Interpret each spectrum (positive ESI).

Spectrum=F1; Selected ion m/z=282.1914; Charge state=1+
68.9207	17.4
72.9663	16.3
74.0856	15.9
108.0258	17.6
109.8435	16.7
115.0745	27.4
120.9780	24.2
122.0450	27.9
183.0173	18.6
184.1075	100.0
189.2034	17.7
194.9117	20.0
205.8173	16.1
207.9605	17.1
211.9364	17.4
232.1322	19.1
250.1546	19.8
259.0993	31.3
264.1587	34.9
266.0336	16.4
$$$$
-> Ion formula probably C12H28NO6+. This scan alone may not settle the call. Elutes at 3.5 min.

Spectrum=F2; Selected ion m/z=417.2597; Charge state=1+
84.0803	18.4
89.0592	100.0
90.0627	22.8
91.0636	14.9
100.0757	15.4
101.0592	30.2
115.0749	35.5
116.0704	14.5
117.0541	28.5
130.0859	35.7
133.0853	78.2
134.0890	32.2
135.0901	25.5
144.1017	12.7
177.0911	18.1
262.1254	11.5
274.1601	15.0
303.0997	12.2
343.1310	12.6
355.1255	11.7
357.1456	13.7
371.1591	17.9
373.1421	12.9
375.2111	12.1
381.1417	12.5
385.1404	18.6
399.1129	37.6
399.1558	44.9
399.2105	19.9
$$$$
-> Losses from the precursor: C3H6 to 375.2111. Small ions: 144.1017 C7H14NO2+, 133.0853 C6H13O3+, 130.0859 C6H12NO2+, 117.0541 C5H9O3+, 116.0704 C5H10NO2+, 115.0749 C6H11O2+, 101.0592 C5H9O2+, 100.0757 C5H10NO+, 89.0592 C4H9O2+, 84.0803 C5H10N+. Elutes at 3.5 min.

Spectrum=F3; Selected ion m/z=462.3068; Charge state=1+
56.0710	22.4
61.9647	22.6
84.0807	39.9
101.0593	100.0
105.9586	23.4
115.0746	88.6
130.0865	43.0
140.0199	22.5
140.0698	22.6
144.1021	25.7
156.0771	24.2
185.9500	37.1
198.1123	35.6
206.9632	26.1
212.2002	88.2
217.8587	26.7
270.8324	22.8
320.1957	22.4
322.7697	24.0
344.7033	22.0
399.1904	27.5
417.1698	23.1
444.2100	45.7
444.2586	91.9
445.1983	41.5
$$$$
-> Small ions: 140.0698 C7H10NO2+, 115.0746 C6H11O2+, 101.0593 C5H9O2+, 84.0807 C5H10N+. Elutes at 3.6 min.

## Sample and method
Source given for the study: environmental samples
Mass spectrometer: LTQ Orbitrap Elite
Study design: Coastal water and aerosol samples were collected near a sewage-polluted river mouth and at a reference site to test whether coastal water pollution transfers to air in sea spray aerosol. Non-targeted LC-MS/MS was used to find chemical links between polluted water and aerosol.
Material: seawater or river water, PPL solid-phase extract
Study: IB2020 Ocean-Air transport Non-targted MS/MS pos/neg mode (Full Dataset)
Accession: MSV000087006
